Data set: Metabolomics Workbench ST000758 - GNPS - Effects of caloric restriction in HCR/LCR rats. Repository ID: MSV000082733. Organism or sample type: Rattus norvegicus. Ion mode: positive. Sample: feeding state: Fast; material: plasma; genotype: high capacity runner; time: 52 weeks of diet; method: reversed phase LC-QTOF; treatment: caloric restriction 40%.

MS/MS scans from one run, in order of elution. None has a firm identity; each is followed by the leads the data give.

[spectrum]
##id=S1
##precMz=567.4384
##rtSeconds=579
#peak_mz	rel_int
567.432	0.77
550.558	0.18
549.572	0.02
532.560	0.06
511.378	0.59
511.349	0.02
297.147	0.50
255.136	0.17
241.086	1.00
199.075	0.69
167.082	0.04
Losses from the precursor: C4H8 to 511.378. Tentative formulas, best first: C30H64O7P+, score 0.60. The first would be C30H63O7P as [M+H]+. Under C30H64O7P+: peaks explained: 511.378 C26H56O7P+, 255.136 C10H24O5P+.

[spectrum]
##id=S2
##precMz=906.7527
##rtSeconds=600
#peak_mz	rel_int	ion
906.749	1.00	precursor
889.749	0.02
889.719	0.04
888.814	0.18
647.523	0.04	C40H71O6+
647.492	0.02	C42H65NO4+•
621.469	0.02
609.492	0.03	C40H65O4+
585.490	0.05	C38H65O4+
584.568	0.01
575.501	0.07	C37H67O4+
563.503	0.01	C36H67O4+
561.489	0.18	C36H65O4+
264.270	0.02	C18H34N+
Ion formula C58H100NO6+; adduct and structure open. Class: Glycerolipids.

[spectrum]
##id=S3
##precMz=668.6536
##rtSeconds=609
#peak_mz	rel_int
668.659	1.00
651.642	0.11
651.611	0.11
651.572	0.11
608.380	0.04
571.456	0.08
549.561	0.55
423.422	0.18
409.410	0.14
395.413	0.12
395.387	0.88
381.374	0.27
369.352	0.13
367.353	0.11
Tentative formulas, best first: C42H86NO4+, score 0.75. Under C42H86NO4+: fragments: 549.561 C37H73O2+, 423.422 C28H55O2+, 395.387 C26H51O2+, 381.374 C25H49O2+.

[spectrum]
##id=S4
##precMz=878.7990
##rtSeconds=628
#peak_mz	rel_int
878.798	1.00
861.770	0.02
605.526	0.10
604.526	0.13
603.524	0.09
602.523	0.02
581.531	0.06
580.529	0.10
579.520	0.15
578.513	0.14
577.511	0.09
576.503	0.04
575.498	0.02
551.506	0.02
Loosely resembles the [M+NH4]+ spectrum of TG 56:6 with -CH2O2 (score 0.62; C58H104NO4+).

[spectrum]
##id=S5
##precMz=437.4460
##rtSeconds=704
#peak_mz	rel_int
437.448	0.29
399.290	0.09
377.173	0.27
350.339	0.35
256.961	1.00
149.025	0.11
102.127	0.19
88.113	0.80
Fragments with one fitting formula: 102.127 C6H16N+, 88.113 C5H14N+.

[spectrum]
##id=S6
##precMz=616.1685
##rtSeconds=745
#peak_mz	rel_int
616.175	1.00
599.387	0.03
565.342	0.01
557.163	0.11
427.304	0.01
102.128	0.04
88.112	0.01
Fragments with one fitting formula: 102.128 C6H16N+, 88.112 C5H14N+. Tentative formulas, best first: C29H30NO14+, score 0.09.

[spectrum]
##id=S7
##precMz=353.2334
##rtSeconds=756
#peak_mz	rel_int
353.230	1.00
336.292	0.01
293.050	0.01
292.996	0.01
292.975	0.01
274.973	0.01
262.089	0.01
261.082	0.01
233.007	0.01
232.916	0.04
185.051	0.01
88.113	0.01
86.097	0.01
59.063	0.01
Fragments with one fitting formula: 88.113 C5H14N+, 86.097 C5H12N+. Often a marker: 86.097 (leucine or isoleucine immonium); isomers are possible.

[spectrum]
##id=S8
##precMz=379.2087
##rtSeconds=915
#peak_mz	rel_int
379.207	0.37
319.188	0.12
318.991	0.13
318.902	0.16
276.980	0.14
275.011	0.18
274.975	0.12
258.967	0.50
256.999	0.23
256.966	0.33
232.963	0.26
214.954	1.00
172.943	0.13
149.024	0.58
Losses from the precursor: C2H4O2 to 319.188.

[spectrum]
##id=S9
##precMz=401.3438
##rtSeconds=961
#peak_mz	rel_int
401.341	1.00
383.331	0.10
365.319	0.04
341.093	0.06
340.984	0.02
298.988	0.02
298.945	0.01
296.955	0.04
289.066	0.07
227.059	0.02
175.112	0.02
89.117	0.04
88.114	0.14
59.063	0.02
No annotation.

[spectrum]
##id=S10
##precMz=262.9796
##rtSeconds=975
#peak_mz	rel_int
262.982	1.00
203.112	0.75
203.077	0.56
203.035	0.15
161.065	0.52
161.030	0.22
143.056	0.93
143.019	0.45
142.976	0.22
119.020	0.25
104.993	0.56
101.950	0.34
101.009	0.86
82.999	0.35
No confident match or formula.

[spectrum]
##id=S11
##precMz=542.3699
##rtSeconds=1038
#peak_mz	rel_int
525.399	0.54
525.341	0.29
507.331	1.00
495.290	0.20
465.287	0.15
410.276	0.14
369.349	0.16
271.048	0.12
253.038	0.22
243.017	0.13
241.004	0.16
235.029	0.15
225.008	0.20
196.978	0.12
Losses from the precursor: H2O + NH3 to 507.331.
